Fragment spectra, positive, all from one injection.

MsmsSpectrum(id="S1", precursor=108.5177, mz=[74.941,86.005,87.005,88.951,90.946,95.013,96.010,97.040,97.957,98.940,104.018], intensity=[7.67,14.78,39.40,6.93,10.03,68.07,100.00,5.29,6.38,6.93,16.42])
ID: Formula: undetermined. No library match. tR 265 s.

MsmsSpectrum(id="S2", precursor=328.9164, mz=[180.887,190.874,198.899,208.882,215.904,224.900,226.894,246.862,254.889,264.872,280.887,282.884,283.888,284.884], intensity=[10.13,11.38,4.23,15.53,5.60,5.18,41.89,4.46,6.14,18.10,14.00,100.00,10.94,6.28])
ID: Reads as inorganic or metal-containing ion. Confidence 0.80. tR 265 s.

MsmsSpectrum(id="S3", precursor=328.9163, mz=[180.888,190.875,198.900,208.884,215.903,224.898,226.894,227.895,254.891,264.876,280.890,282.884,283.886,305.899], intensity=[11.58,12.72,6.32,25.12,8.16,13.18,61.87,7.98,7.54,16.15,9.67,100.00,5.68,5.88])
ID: Reads as inorganic or metal-containing ion. Confidence 0.80. tR 266 s.

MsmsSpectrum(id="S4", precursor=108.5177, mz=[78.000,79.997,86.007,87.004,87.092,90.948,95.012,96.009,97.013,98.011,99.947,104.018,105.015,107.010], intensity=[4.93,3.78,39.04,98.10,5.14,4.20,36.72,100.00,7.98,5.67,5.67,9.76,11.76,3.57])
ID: Formula: undetermined. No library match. tR 267 s.

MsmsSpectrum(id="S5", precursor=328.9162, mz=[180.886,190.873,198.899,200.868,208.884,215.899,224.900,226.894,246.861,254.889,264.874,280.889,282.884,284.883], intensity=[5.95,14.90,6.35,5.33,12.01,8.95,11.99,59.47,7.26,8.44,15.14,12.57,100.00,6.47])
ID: Reads as inorganic or metal-containing ion. Confidence 0.80. tR 267 s.

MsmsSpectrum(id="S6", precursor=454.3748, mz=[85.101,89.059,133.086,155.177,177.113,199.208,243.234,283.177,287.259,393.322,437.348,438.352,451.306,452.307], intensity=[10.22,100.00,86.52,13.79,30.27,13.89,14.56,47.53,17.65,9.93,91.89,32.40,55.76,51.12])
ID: Mass differences fit NH3 to 437.348. Formula: undetermined. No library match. tR 268 s.

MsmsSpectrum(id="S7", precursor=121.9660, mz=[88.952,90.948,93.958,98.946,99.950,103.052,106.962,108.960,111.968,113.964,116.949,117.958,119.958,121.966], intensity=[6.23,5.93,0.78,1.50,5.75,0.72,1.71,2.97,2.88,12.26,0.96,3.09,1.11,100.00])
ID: Reads as inorganic or metal-containing ion. Confidence 0.80. tR 268 s.

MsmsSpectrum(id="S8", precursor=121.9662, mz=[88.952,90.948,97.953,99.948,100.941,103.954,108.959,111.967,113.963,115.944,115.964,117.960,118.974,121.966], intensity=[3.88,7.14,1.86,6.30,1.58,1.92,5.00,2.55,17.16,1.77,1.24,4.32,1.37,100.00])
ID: Reads as inorganic or metal-containing ion. Confidence 0.80. tR 271 s.

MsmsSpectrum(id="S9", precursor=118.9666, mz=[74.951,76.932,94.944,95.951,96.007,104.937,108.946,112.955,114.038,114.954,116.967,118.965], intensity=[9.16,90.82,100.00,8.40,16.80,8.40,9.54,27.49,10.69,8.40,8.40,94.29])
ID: Reads as inorganic or metal-containing ion. Confidence 0.80. tR 272 s.

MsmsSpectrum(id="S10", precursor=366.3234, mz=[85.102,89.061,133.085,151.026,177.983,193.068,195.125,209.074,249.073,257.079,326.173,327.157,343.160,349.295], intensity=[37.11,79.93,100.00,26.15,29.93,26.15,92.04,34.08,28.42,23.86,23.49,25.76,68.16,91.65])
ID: Mass differences fit NH3 to 349.295. Formula: undetermined. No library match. tR 273 s.

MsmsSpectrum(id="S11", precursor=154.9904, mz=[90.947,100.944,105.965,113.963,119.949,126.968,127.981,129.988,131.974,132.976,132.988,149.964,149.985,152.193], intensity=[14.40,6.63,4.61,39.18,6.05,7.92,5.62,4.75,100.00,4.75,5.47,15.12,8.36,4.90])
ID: Reads as inorganic or metal-containing ion. Confidence 0.80. tR 275 s.

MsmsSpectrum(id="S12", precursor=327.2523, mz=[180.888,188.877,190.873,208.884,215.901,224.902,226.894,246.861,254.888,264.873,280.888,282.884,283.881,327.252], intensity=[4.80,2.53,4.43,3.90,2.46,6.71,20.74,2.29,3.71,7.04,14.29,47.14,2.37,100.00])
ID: Ion formula C19H35O4+; adduct and structure open. A better scan would help confirm this. tR 276 s.

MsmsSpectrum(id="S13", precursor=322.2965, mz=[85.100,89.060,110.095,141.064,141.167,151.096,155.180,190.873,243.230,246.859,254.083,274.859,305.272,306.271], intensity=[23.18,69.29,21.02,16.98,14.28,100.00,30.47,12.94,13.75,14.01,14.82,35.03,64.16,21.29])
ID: Ion formula probably C17H40NO4+. A better scan would help confirm this. tR 277 s.

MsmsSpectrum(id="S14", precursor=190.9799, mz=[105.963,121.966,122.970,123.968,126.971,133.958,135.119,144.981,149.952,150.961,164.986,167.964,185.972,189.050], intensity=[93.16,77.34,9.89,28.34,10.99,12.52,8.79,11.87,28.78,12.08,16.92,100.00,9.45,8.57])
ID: Reads as inorganic or metal-containing ion. Confidence 0.80. tR 277 s.

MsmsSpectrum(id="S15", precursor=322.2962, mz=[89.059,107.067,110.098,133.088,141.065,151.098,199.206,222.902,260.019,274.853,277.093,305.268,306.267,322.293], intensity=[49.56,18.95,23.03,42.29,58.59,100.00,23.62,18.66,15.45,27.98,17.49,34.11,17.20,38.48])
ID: Mass differences fit NH3 to 305.268. Ion formula probably C17H40NO4+. A better scan would help confirm this. tR 279 s.

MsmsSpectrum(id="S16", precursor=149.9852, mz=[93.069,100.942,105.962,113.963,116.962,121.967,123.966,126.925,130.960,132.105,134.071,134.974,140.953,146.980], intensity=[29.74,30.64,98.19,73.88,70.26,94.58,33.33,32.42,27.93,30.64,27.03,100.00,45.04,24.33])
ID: Mass differences fit 2 H2O to 113.963. Formula: undetermined. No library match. tR 280 s.

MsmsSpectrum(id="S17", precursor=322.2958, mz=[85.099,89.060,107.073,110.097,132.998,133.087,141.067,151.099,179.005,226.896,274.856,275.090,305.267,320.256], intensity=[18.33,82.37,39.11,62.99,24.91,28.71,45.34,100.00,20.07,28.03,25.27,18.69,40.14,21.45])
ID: Ion formula probably C17H40NO4+. Much of the strong signal is not assigned to this ion. tR 280 s.

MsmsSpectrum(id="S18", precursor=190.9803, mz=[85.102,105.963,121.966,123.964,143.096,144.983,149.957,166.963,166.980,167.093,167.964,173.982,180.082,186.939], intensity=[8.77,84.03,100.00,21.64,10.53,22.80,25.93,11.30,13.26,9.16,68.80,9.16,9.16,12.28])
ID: Reads as inorganic or metal-containing ion. Confidence 0.80. tR 280 s.

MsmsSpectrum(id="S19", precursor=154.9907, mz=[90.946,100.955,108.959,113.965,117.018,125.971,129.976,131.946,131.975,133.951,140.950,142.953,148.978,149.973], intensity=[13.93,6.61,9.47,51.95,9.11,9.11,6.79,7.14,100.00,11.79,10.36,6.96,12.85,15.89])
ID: Reads as inorganic or metal-containing ion. A better scan would help confirm this. Confidence 0.78. tR 280 s.

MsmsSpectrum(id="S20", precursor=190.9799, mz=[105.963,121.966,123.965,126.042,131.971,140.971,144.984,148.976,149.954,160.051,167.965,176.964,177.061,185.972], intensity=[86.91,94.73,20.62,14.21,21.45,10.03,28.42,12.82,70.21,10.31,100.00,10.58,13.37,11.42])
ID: Reads as inorganic or metal-containing ion. Confidence 0.80. tR 281 s.

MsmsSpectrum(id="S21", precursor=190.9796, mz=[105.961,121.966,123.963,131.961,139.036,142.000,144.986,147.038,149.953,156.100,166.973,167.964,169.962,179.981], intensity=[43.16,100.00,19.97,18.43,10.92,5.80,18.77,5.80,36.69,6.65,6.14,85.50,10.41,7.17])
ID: Reads as inorganic or metal-containing ion. Confidence 0.80. tR 282 s.

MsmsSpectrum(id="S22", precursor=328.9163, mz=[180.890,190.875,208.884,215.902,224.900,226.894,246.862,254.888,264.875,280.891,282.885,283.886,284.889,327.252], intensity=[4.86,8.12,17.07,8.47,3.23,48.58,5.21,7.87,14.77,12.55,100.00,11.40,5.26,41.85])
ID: Reads as inorganic or metal-containing ion. Confidence 0.80. tR 283 s.

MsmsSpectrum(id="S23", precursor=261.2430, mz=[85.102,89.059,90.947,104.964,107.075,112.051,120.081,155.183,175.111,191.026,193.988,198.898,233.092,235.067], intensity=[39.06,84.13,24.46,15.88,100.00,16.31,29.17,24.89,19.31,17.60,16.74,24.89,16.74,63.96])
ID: Formula: undetermined. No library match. tR 284 s.

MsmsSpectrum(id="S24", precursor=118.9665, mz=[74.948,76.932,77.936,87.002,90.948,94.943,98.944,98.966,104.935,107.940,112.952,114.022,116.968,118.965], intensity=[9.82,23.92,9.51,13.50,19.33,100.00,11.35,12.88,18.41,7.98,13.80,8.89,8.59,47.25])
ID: Reads as inorganic or metal-containing ion. Confidence 0.80. tR 285 s.

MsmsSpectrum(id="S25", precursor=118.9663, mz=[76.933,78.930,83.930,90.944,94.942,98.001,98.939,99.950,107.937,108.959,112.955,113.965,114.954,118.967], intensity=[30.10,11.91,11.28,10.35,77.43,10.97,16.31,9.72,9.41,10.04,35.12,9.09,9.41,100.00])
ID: Reads as inorganic or metal-containing ion. Confidence 0.80. tR 286 s.

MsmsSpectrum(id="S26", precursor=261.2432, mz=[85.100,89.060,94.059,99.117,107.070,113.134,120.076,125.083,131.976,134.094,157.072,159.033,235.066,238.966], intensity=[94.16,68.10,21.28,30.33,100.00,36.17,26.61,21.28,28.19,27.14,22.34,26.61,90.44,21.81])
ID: Formula: undetermined. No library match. tR 286 s.

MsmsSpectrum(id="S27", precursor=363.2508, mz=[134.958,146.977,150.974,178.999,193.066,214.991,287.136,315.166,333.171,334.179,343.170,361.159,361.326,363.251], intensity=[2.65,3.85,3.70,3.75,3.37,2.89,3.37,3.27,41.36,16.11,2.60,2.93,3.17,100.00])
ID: Formula: undetermined. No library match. tR 286 s.

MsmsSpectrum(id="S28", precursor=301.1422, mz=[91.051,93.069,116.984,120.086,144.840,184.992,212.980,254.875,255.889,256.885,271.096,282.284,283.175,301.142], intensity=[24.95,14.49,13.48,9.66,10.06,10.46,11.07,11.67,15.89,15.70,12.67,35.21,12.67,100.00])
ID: Ion formula probably C16H22NaO4+. A better scan would help confirm this. tR 288 s.

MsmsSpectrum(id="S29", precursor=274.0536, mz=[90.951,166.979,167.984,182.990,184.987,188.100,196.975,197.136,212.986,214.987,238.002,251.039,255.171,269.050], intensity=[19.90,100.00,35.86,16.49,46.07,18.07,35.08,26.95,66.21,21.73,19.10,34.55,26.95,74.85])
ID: Reads as inorganic or metal-containing ion. A better scan would help confirm this. Confidence 0.77. tR 289 s.

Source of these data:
Instrument: maXis
Run type: blank
Data set: AMG 500 09202016
MassIVE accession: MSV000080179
